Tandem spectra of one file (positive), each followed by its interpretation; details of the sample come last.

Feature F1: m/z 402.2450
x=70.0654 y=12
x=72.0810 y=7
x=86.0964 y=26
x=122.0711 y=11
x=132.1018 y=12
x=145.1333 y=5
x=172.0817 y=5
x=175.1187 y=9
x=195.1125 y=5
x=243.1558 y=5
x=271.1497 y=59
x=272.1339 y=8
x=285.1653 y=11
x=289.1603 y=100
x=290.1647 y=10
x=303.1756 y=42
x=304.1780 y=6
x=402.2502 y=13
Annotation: Composition C16H32N7O5+; not identified further. This scan alone may not settle the call. Retention 0.3 min.

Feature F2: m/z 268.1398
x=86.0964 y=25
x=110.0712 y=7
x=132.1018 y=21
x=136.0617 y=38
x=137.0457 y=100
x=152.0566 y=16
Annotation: Likely formula C11H17N5O3 ([M+H]+, ion C11H18N5O3+). Likely class: Carboxylic acids and derivatives. Retention 0.4 min.
Peak assignments: m/z 152.0566 C5H6N5O+ loss of C6H12O2; m/z 137.0457 C5H5N4O+ loss of C6H13NO2; m/z 136.0617 C5H6N5+ loss of C6H12O3; m/z 132.1018 C6H14NO2+ loss of C5H4N4O; m/z 110.0712 C5H8N3+ loss of C6H10N2O3; m/z 86.0964 C5H12N+ loss of C6H6N4O3

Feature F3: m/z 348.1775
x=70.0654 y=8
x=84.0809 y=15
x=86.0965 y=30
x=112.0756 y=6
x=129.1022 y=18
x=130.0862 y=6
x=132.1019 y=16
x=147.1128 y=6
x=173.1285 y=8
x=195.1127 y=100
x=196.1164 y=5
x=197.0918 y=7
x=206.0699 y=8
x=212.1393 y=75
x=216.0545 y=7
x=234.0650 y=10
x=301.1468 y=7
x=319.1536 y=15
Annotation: Likely formula C14H25N3O7 ([M+H]+, ion C14H26N3O7+). This scan alone may not settle the call. Retention 0.4 min.
Chance of each structure for C14H25N3O7 [M+H]+: Leu-Ser-Glu, CC(C)CC(N)C(=O)NC(CO)C(=O)NC(CCC(=O)O)C(=O)O, p=10%; not listed, p=90%
Peak assignments: m/z 212.1393 C10H18N3O2+ loss of C4H8O5; m/z 197.0918 C9H13N2O3+ loss of C5H13NO4; m/z 195.1127 C10H15N2O2+ loss of C4H11NO5; m/z 173.1285 C8H17N2O2+ loss of C6H9NO5; m/z 147.1128 C6H15N2O2+; m/z 132.1019 C6H14NO2+; m/z 130.0862 C6H12NO2+; m/z 129.1022 C6H13N2O+; m/z 112.0756 C6H10NO+; m/z 86.0965 C5H12N+; m/z 84.0809 C5H10N+; m/z 70.0654 C4H8N+

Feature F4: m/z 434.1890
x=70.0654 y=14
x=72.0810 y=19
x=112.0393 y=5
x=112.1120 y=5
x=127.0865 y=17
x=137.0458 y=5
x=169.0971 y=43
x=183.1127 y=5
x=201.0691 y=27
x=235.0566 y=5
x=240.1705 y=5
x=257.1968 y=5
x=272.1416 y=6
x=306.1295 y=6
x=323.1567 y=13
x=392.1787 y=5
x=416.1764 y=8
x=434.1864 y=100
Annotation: Likely formula C17H31N5O4S2 ([M+H]+, ion C17H32N5O4S2+). Likely class: Carboxylic acids and derivatives. Retention 0.4 min.
Peak assignments: m/z 434.1864 C17H32N5O4S2+ (precursor); m/z 416.1764 C17H30N5O3S2+ loss of H2O; m/z 392.1787 C15H30N5O3S2+ loss of C2H2O; m/z 323.1567 C12H27N4O2S2+ loss of C5H5NO2; m/z 306.1295 C12H24N3O2S2+ loss of C5H8N2O2; m/z 272.1416 C12H22N3O2S+ loss of C5H10N2O2S; m/z 257.1968 C12H25N4O2+ loss of C5H7NO2S2; m/z 240.1705 C12H22N3O2+ loss of C5H10N2O2S2; m/z 183.1127 C9H15N2O2+; m/z 169.0971 C8H13N2O2+; m/z 127.0865 C6H11N2O+; m/z 112.1120 C7H14N+; m/z 112.0393 C5H6NO2+; m/z 72.0810 C4H10N+; m/z 70.0654 C4H8N+

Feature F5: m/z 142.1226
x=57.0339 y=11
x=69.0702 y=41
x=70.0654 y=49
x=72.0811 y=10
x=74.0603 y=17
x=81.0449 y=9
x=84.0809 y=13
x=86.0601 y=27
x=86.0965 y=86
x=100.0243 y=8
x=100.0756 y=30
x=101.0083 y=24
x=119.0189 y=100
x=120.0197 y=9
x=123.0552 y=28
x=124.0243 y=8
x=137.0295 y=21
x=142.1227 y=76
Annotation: Likely formula C8H15NO ([M+H]+, ion C8H16NO+). Retention 0.4 min.
Peak assignments: m/z 142.1227 C8H16NO+ (precursor); m/z 100.0756 C5H10NO+ loss of C3H6; m/z 86.0965 C5H12N+ loss of C3H4O; m/z 86.0601 C4H8NO+ loss of C4H8; m/z 84.0809 C5H10N+ loss of C3H6O; m/z 74.0603 C3H8NO+ loss of C5H8; m/z 72.0811 C4H10N+ loss of C4H6O; m/z 70.0654 C4H8N+ loss of C4H8O; m/z 69.0702 C5H9+ loss of C3H7NO; m/z 57.0339 C3H5O+ loss of C5H11N

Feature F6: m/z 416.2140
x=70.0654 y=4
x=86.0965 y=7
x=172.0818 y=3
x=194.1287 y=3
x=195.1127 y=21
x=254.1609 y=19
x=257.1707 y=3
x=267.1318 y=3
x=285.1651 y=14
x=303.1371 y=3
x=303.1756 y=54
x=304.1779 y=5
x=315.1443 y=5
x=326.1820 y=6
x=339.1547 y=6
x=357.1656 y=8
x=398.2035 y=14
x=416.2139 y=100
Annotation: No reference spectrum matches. No formula scored well. Mass differences fit H2O to 398.2035, C6H10O5 to 254.1609. By mass alone: 86.0965 C5H12N+, 70.0654 C4H8N+. Retention 0.4 min.

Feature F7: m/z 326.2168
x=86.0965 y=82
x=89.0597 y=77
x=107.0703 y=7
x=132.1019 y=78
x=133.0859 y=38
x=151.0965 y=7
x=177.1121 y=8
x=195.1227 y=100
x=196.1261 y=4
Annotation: Tentative composition C14H32NO7+. This ion alone may not settle the call. Retention 0.4 min.
Peak assignments: m/z 195.1227 C8H19O5+ loss of C6H13NO2; m/z 177.1121 C8H17O4+ loss of C6H15NO3; m/z 151.0965 C6H15O4+ loss of C8H17NO3; m/z 133.0859 C6H13O3+ loss of C8H19NO4; m/z 132.1019 C6H14NO2+ loss of C8H18O5; m/z 107.0703 C4H11O3+; m/z 89.0597 C4H9O2+; m/z 86.0965 C5H12N+

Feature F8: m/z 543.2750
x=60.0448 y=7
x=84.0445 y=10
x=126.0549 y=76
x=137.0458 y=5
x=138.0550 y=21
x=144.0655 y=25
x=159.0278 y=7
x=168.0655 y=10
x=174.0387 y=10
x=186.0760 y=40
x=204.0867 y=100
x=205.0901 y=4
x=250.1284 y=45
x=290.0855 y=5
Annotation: Tentative composition C22H43N2O13+. Retention 0.4 min.
Peak assignments: m/z 250.1284 C10H20NO6+; m/z 204.0867 C8H14NO5+; m/z 186.0760 C8H12NO4+; m/z 174.0387 C6H8NO5+; m/z 168.0655 C8H10NO3+; m/z 144.0655 C6H10NO3+; m/z 138.0550 C7H8NO2+; m/z 126.0549 C6H8NO2+; m/z 84.0445 C4H6NO+; m/z 60.0448 C2H6NO+

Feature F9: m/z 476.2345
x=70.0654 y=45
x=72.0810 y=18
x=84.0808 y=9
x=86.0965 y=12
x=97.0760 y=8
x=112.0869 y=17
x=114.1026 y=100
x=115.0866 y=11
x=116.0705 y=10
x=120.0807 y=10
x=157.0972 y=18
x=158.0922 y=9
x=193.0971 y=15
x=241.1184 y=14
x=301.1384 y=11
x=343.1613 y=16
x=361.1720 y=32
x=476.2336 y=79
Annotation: Tentative composition C18H38NO13+. This scan alone may not settle the call. Retention 0.4 min.

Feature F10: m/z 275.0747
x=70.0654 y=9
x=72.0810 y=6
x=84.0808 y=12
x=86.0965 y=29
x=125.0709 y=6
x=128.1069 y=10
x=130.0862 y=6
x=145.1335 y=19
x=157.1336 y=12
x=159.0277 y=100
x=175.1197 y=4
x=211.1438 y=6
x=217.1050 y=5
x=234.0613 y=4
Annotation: [M+Na]+ of C10H12N4O4; best candidate, uncertain: Deoxyinosine, O=c1[nH]cnc2c1ncn2C1CC(O)C(CO)O1. This scan alone may not settle the call. Retention 0.4 min.
Chance of each structure for C10H12N4O4 [M+Na]+: Deoxyinosine, O=c1[nH]cnc2c1ncn2C1CC(O)C(CO)O1, p=69%; not listed, p=31%
Peak assignments: m/z 159.0277 C5H4N4NaO+ loss of C5H8O3; m/z 125.0709 C6H9N2O+ loss of C4H3N2NaO3; m/z 84.0808 C5H10N+ loss of C5H2N3NaO4; m/z 72.0810 C4H10N+; m/z 70.0654 C4H8N+

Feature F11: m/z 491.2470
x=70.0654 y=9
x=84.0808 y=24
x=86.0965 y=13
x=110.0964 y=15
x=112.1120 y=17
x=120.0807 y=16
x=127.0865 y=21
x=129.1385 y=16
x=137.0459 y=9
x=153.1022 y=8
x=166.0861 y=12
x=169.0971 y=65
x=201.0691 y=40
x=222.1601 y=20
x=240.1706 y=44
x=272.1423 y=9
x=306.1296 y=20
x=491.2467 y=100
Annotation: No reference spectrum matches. Tentative formulas, best first: C28H35N4O2S+ (100% of fragment height). By mass alone: 169.0971 C8H13N2O2+, 153.1022 C8H13N2O+, 137.0459 C5H5N4O+, 129.1385 C7H17N2+, 127.0865 C6H11N2O+, 120.0807 C8H10N+, 112.1120 C7H14N+, 110.0964 C7H12N+, 86.0965 C5H12N+, 84.0808 C5H10N+, 70.0654 C4H8N+. Retention 0.4 min.

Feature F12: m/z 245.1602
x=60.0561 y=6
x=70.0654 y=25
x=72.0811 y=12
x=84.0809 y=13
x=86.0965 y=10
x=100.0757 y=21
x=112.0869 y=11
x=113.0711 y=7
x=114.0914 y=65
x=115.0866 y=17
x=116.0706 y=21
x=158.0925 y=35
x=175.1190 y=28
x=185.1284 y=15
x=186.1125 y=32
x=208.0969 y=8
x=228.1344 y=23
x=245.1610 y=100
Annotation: Tentatively C4:0 N-Acyl Arginine, CCCC(=O)NC(CCCNC(=N)N)C(=O)O or a related isomer (C10H20N4O3, [M+H]+). The candidate was generated in silico. Retention 0.4 min.
Chance of each structure for C10H20N4O3 [M+H]+: C4:0 N-Acyl Arginine, CCCC(=O)NC(CCCNC(=N)N)C(=O)O (in silico), p=75%; not listed, p=25%
Peak assignments: m/z 245.1610 C10H21N4O3+ (precursor); m/z 228.1344 C10H18N3O3+ loss of NH3; m/z 186.1125 C9H16NO3+ loss of CH5N3; m/z 185.1284 C9H17N2O2+ loss of CH4N2O; m/z 175.1190 C6H15N4O2+ loss of C4H6O; m/z 158.0925 C6H12N3O2+ loss of C4H9NO; m/z 116.0706 C5H10NO2+ loss of C5H11N3O; m/z 115.0866 C5H11N2O+ loss of C5H10N2O2; m/z 114.0914 C6H12NO+ loss of C4H9N3O2; m/z 113.0711 C5H9N2O+ loss of C5H12N2O2; m/z 112.0869 C5H10N3+ loss of C5H11NO3; m/z 100.0757 C5H10NO+ loss of C5H11N3O2; m/z 86.0965 C5H12N+ loss of C5H9N3O3; m/z 84.0809 C5H10N+ loss of C5H11N3O3; m/z 72.0811 C4H10N+ loss of C6H11N3O3; m/z 70.0654 C4H8N+ loss of C6H13N3O3

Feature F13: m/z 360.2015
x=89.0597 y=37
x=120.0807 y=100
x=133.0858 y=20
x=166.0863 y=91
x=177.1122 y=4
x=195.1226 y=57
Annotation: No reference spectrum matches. Tentative formulas, best first: C17H30NO7+ (89% of fragment height). If C17H30NO7+: peaks explained: 195.1226 C8H19O5+, 177.1122 C8H17O4+, 166.0863 C9H12NO2+, 133.0858 C6H13O3+, 89.0597 C4H9O2+. Retention 0.4 min.

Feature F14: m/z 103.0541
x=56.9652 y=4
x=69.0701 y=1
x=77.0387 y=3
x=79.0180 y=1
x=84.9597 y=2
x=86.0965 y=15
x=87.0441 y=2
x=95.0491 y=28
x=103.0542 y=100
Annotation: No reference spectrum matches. No formula scored well. By mass alone: 77.0387 C6H5+. Retention 0.4 min.

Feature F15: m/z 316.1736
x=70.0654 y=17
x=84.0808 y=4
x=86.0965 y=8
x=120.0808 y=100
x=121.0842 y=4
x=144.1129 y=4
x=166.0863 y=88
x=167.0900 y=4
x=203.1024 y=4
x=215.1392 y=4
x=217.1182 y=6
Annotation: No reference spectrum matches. Tentative formulas, best first: C15H26NO6+ (63% of fragment height). By mass alone: 120.0808 C8H10N+, 86.0965 C5H12N+, 70.0654 C4H8N+. Retention 0.4 min.

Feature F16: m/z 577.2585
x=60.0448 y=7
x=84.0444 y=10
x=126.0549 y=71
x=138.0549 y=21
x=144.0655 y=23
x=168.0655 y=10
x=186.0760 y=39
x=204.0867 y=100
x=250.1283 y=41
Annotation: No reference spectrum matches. No formula scored well. By mass alone: 168.0655 C8H10NO3+, 144.0655 C6H10NO3+, 138.0549 C7H8NO2+, 126.0549 C6H8NO2+, 84.0444 C4H6NO+, 60.0448 C2H6NO+. Retention 0.4 min.

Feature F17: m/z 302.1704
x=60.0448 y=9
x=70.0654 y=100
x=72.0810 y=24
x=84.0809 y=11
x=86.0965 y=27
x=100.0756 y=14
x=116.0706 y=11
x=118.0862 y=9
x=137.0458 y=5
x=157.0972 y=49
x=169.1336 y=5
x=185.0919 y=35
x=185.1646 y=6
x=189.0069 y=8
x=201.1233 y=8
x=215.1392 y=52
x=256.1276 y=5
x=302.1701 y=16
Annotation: Tentatively Ser-Pro-Val, CC(C)C(NC(=O)C1CCCN1C(=O)C(N)CO)C(=O)O or a related isomer (C13H23N3O5, [M+H]+). Likely class: Carboxylic acids and derivatives. Retention 0.4 min.
Chance of each structure for C13H23N3O5 [M+H]+: Ser-Pro-Val, CC(C)C(NC(=O)C1CCCN1C(=O)C(N)CO)C(=O)O, p=70%; not listed, p=30%
Peak assignments: m/z 302.1701 C13H24N3O5+ (precursor); m/z 215.1392 C10H19N2O3+ loss of C3H5NO2; m/z 201.1233 C9H17N2O3+ loss of C4H7NO2; m/z 185.1646 C10H21N2O+ loss of C3H3NO4; m/z 185.0919 C8H13N2O3+ loss of C5H11NO2; m/z 169.1336 C9H17N2O+ loss of C4H7NO4; m/z 157.0972 C7H13N2O2+ loss of C6H11NO3; m/z 118.0862 C5H12NO2+ loss of C8H12N2O3; m/z 116.0706 C5H10NO2+ loss of C8H14N2O3; m/z 100.0756 C5H10NO+; m/z 86.0965 C5H12N+; m/z 84.0809 C5H10N+; m/z 72.0810 C4H10N+; m/z 70.0654 C4H8N+; m/z 60.0448 C2H6NO+

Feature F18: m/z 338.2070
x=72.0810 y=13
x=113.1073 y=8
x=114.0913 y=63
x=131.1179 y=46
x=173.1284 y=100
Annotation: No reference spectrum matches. Tentative formulas, best first: C17H28N3O4+ (88% of fragment height). If right, neutral C17H27N3O4, [M+H]+. If C17H28N3O4+: assigned ions: 173.1284 C8H17N2O2+, 131.1179 C6H15N2O+, 114.0913 C6H12NO+, 113.1073 C6H13N2+, 72.0810 C4H10N+. Retention 0.5 min.

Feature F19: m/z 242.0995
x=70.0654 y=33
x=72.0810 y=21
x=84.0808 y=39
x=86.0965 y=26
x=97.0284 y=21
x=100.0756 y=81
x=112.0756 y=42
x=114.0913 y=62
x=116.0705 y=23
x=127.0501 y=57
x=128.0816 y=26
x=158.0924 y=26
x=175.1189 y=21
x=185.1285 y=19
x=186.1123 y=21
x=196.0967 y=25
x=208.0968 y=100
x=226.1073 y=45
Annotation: Composition C9H17NNaO5+; not identified further. This scan alone may not settle the call. Retention 0.5 min.
Peak assignments: m/z 116.0705 C5H10NO2+ loss of C4H7NaO3; m/z 114.0913 C6H12NO+ loss of C3H5NaO4; m/z 112.0756 C6H10NO+ loss of C3H7NaO4; m/z 100.0756 C5H10NO+ loss of C4H7NaO4; m/z 97.0284 C5H5O2+ loss of C4H12NNaO3; m/z 86.0965 C5H12N+ loss of C4H5NaO5; m/z 84.0808 C5H10N+ loss of C4H7NaO5; m/z 72.0810 C4H10N+ loss of C5H7NaO5; m/z 70.0654 C4H8N+ loss of C5H9NaO5

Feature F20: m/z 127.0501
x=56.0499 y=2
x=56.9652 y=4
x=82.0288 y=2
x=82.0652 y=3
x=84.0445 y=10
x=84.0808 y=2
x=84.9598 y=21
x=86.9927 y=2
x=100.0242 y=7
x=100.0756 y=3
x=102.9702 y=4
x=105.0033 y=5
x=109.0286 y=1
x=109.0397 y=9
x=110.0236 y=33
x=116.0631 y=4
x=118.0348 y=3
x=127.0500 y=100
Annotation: Likely Thymine, Cc1cnc(O)nc1O (C5H6N2O2, [M+H]+). Likely class: Diazines. Retention 0.5 min.
Chance of each structure for C5H6N2O2 [M+H]+: Thymine, Cc1cnc(O)nc1O, p=87%; not listed, p=13%
Peak assignments: m/z 127.0500 C5H7N2O2+ (precursor); m/z 110.0236 C5H4NO2+ loss of NH3; m/z 109.0397 C5H5N2O+ loss of H2O; m/z 84.0445 C4H6NO+ loss of HNCO; m/z 82.0288 C4H4NO+ loss of CH3NO; m/z 56.0499 C3H6N+ loss of C2HNO2

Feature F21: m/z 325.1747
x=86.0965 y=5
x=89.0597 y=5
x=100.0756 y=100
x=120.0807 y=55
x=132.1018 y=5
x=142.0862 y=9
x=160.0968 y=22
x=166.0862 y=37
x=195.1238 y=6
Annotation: Tentative composition C16H25N2O5+. This scan alone may not settle the call. Retention 0.5 min.
Peak assignments: m/z 166.0862 C9H12NO2+ loss of C7H13NO3; m/z 160.0968 C7H14NO3+ loss of C9H11NO2; m/z 142.0862 C7H12NO2+ loss of C9H13NO3; m/z 132.1018 C6H14NO2+ loss of C10H11NO3; m/z 120.0807 C8H10N+; m/z 100.0756 C5H10NO+; m/z 89.0597 C4H9O2+; m/z 86.0965 C5H12N+

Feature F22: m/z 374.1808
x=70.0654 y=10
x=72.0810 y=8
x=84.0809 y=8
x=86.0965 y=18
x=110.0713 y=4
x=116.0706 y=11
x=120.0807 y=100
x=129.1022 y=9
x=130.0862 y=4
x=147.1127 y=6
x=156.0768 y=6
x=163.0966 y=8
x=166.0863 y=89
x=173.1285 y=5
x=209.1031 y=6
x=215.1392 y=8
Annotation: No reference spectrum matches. No formula scored well. By mass alone: 173.1285 C8H17N2O2+, 156.0768 C6H10N3O2+, 147.1127 C6H15N2O2+, 129.1022 C6H13N2O+, 120.0807 C8H10N+, 116.0706 C5H10NO2+, 86.0965 C5H12N+, 84.0809 C5H10N+, 72.0810 C4H10N+, 70.0654 C4H8N+. Retention 0.5 min.

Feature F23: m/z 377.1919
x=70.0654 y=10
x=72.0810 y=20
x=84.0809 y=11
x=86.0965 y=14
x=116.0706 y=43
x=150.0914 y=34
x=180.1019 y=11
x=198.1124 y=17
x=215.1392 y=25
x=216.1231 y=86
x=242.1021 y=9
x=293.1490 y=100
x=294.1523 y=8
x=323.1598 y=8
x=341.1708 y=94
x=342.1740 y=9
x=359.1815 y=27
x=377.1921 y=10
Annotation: Likely formula C16H28N2O8 ([M+H]+, ion C16H29N2O8+). Likely class: Carboxylic acids and derivatives. Retention 0.5 min.
Chance of each structure for C16H28N2O8 [M+H]+: CC(C)C(NCC(=O)C(O)C(O)C(O)CO)C(=O)N1CCCC1C(=O)O (in silico), p=9%; CC(C)C(NCC1(O)OC(CO)C(O)C1O)C(=O)N1CCCC1C(=O)O (in silico), p=5%; not listed, p=86%
Peak assignments: m/z 377.1921 C16H29N2O8+ (precursor); m/z 359.1815 C16H27N2O7+ loss of H2O; m/z 341.1708 C16H25N2O6+ loss of 2 H2O; m/z 323.1598 C16H23N2O5+ loss of 3 H2O; m/z 293.1490 C15H21N2O4+ loss of CH8O4; m/z 242.1021 C11H16NO5+ loss of C5H13NO3; m/z 216.1231 C10H18NO4+ loss of C6H11NO4; m/z 215.1392 C10H19N2O3+ loss of C6H10O5; m/z 198.1124 C10H16NO3+ loss of C6H13NO5; m/z 180.1019 C10H14NO2+ loss of C6H15NO6; m/z 150.0914 C9H12NO+; m/z 116.0706 C5H10NO2+; m/z 86.0965 C5H12N+; m/z 84.0809 C5H10N+; m/z 72.0810 C4H10N+; m/z 70.0654 C4H8N+

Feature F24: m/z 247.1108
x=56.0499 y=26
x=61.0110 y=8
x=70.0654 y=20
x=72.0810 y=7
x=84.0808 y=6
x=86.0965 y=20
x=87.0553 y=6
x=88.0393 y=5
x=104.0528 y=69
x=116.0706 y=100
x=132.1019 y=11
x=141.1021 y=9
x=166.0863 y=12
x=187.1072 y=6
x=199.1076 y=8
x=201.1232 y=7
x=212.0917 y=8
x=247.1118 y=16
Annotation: [M+H]+ of C10H18N2O3S; probably Methionylproline, CSCCC(N)C(=O)N1CCCC1C(=O)O or a near isomer. Likely class: Carboxylic acids and derivatives. Retention 0.5 min.
Chance of each structure for C10H18N2O3S [M+H]+: Methionylproline, CSCCC(N)C(=O)N1CCCC1C(=O)O, p=74%; not listed, p=26%
Peak assignments: m/z 247.1118 C10H19N2O3S+ (precursor); m/z 201.1232 C9H17N2O3+ loss of CH2S; m/z 199.1076 C9H15N2O3+ loss of CH4S; m/z 187.1072 C8H15N2O3+ loss of C2H4S; m/z 166.0863 C9H12NO2+ loss of CH7NOS; m/z 141.1021 C7H13N2O+ loss of C3H6O2S; m/z 132.1019 C6H14NO2+ loss of C4H5NOS; m/z 116.0706 C5H10NO2+ loss of C5H9NOS; m/z 104.0528 C4H10NS+ loss of C6H9NO3; m/z 88.0393 C3H6NO2+ loss of C7H13NOS; m/z 87.0553 C3H7N2O+ loss of C7H12O2S; m/z 86.0965 C5H12N+ loss of C5H7NO3S; m/z 84.0808 C5H10N+ loss of C5H9NO3S; m/z 72.0810 C4H10N+ loss of C6H9NO3S; m/z 70.0654 C4H8N+ loss of C6H11NO3S; m/z 61.0110 C2H5S+ loss of C8H14N2O3; m/z 56.0499 C3H6N+ loss of C7H13NO3S

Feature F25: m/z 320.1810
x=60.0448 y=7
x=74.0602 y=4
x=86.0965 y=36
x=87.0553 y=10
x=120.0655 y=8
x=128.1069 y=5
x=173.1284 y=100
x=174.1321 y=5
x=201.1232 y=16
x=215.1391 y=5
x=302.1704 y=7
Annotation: Likely formula C13H25N3O6 ([M+H]+, ion C13H26N3O6+). Likely class: Polypeptides. Retention 0.5 min.
Chance of each structure for C13H25N3O6 [M+H]+: Ser-Ile-Thr, CCC(C)C(NC(=O)C(N)CO)C(=O)NC(C(=O)O)C(C)O, p=30%; Ser-Leu-Thr, CC(C)CC(NC(=O)C(N)CO)C(=O)NC(C(=O)O)C(C)O, p=7%; not listed, p=63%
Peak assignments: m/z 302.1704 C13H24N3O5+ loss of H2O; m/z 215.1391 C10H19N2O3+ loss of C3H7NO3; m/z 201.1232 C9H17N2O3+ loss of C4H9NO3; m/z 173.1284 C8H17N2O2+ loss of C5H9NO4; m/z 128.1069 C7H14NO+ loss of C6H12N2O5; m/z 120.0655 C4H10NO3+; m/z 87.0553 C3H7N2O+; m/z 86.0965 C5H12N+; m/z 74.0602 C3H8NO+; m/z 60.0448 C2H6NO+

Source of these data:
Organism or sample type: Homo sapiens
Mass spectrometer: Q Exactive
Study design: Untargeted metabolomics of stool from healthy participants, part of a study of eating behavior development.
Method: C18 RP-UHPLC, Q Exactive, positive mode
Material: stool
Clinical group: healthy
Extract: ethanol-water (9:1)
Study: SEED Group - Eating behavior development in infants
Keywords: Metabolomics
